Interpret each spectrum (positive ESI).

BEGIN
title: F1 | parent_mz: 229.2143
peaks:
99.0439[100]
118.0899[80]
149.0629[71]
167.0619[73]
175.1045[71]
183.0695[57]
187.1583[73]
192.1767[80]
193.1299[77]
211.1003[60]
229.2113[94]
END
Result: Ion formula probably C14H29O2+. A better scan would help confirm this. Retention time: 54 s.

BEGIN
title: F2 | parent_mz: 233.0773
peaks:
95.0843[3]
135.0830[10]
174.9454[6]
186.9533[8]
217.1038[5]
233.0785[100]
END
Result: Ion formula probably C11H14NaO4+. A better scan would help confirm this. Retention time: 55 s.

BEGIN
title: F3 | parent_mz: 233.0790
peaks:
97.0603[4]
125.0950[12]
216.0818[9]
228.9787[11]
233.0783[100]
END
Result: Ion formula probably C11H14NaO4+. A better scan would help confirm this. Retention time: 62 s.

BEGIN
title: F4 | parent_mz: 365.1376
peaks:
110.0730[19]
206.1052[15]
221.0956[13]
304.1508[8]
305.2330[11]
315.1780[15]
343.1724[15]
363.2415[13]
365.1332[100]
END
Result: Ion formula probably C20H22NaO5+. This ion alone may not settle the call. Retention time: 63 s.

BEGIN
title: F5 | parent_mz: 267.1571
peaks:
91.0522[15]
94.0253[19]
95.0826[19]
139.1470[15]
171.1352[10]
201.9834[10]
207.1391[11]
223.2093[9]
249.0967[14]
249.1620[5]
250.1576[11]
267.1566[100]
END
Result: Ion formula probably C15H23O4+. A better scan would help confirm this. Retention time: 63 s.

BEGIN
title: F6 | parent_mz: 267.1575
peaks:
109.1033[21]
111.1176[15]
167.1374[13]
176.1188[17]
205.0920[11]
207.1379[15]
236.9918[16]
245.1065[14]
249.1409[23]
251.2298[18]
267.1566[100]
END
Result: Ion formula probably C15H23O4+. A better scan would help confirm this. Retention time: 65 s.

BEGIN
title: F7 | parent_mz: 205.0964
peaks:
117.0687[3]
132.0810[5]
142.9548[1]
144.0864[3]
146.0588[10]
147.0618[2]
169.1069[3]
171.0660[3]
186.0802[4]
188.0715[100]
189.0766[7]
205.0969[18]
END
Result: [M+H]+ of C11H12N2O2, probably Tryptophan, NC(Cc1c[nH]c2ccccc12)C(=O)O. Class: Indoles and derivatives. Confidence 0.80. Retention time: 70 s.
Annotated peaks: 132.0810 = C9H10N+ (*Cc1c[nH]c2ccccc12); 146.0588 = C9H8NO+ (loss of C2H5NO); 188.0715 = C11H10NO2+ (loss of NH3); 205.0969 = C11H13N2O2+ precursor
Ranked candidates for C11H12N2O2 [M+H]+: Tryptophan, NC(Cc1c[nH]c2ccccc12)C(=O)O, p=0.80; something else, p=0.20

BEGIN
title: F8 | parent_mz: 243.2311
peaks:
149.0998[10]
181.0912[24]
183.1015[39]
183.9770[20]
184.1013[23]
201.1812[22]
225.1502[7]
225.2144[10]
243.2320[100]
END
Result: Ion formula probably C15H31O2+. Retention time: 70 s.

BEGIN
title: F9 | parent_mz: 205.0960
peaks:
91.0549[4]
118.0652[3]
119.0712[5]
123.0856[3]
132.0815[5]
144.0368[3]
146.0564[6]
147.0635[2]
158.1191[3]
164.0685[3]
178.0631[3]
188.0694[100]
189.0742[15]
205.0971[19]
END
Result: [M+H]+ of C11H12N2O2; best candidate, uncertain: Tryptophan, NC(Cc1c[nH]c2ccccc12)C(=O)O. A better scan would help confirm this. Confidence 0.69. Retention time: 72 s.
Annotated peaks: 132.0815 = C9H10N+ (loss of C2H3NO2); 188.0694 = C11H10NO2+ (loss of NH3); 205.0971 = C11H13N2O2+ precursor
Ranked candidates for C11H12N2O2 [M+H]+: Tryptophan, NC(Cc1c[nH]c2ccccc12)C(=O)O, p=0.69; something else, p=0.31

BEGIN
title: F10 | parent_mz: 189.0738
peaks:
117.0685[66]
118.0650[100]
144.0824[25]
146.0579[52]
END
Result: Composition C11H10NO2+; not identified further. What was isolated is the M+1 isotope of that ion. Confidence 0.93. Retention time: 74 s.

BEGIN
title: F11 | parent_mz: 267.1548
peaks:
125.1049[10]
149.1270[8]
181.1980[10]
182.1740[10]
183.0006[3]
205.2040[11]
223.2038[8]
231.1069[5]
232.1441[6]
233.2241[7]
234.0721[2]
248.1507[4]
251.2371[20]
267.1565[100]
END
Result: Ion formula probably C13H24NaO4+. A better scan would help confirm this. Retention time: 74 s.

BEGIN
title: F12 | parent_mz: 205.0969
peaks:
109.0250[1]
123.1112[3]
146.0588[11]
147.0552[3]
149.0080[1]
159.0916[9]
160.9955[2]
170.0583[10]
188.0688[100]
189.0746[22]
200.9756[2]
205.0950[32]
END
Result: Composition C11H13N2O2+; not identified further. A better scan would help confirm this. Retention time: 75 s.

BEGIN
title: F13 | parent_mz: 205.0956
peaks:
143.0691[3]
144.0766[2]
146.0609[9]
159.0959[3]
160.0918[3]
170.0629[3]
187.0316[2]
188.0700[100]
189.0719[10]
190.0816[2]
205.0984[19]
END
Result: [M+H]+ of C11H12N2O2, probably Tryptophan, NC(Cc1c[nH]c2ccccc12)C(=O)O. A better scan would help confirm this. Confidence 0.78. Retention time: 78 s.
Annotated peaks: 146.0609 = C9H8NO+ (loss of C2H5NO); 188.0700 = C11H10NO2+ (loss of NH3); 205.0984 = C11H13N2O2+ precursor
Ranked candidates for C11H12N2O2 [M+H]+: Tryptophan, NC(Cc1c[nH]c2ccccc12)C(=O)O, p=0.78; something else, p=0.22

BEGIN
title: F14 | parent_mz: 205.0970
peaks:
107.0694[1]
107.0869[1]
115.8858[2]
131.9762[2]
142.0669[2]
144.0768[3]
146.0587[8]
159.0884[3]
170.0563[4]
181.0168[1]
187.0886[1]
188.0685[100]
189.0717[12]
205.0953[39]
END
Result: Ion formula probably C11H13N2O2+. A better scan would help confirm this. Retention time: 80 s.

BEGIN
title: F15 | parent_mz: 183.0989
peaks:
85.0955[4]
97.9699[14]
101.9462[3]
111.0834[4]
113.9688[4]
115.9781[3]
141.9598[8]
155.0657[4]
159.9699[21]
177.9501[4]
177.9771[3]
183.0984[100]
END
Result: Likely inorganic or metal-containing ion. Confidence 0.80. Retention time: 81 s.

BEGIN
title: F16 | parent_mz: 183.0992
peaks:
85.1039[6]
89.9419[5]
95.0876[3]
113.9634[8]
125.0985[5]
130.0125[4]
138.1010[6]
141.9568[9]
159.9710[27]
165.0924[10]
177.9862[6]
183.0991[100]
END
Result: Ion formula probably C6H11N6O+. A better scan would help confirm this. Retention time: 83 s.

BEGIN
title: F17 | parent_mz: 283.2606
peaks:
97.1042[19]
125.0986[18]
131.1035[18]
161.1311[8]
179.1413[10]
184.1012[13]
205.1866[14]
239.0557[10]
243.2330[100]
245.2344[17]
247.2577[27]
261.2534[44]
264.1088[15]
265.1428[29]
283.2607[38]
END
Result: Composition C18H35O2+; not identified further. A better scan would help confirm this. Some main peaks are unassigned, so the spectrum may be mixed. Retention time: 85 s.

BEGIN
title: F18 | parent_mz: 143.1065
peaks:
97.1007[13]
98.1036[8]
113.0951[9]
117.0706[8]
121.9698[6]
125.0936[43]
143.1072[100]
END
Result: Composition C8H15O2+; not identified further. A better scan would help confirm this. Retention time: 87 s.

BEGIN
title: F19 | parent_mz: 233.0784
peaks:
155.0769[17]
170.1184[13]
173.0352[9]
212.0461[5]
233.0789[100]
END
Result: Ion formula probably C11H14NaO4+. A better scan would help confirm this. Retention time: 90 s.

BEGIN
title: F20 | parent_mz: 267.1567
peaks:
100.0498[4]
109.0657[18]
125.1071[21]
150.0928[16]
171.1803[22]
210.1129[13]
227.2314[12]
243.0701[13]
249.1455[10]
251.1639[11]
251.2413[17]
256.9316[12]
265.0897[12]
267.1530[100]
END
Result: Precursor loses H2O to 249.1455. Small ions: 125.1071 C7H13N2+, 100.0498 C3H6N3O+. No formula scored well. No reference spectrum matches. Retention time: 93 s.

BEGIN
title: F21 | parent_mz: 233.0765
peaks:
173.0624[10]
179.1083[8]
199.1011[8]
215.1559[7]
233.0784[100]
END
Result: Ion formula probably C11H14NaO4+. A better scan would help confirm this. Retention time: 94 s.

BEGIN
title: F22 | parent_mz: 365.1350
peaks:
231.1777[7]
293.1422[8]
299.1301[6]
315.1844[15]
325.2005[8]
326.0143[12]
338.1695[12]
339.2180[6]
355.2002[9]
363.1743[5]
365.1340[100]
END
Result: Ion formula probably C20H22NaO5+. This ion alone may not settle the call. Retention time: 94 s.

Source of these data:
Sample origin: Homo sapiens
Mass spectrometer: maXis
Preparation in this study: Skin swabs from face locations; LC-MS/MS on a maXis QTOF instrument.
Material: facial skin swab
Treatment: Colgate facial cleanser
Time: day 1, 24 hours after first use
Title: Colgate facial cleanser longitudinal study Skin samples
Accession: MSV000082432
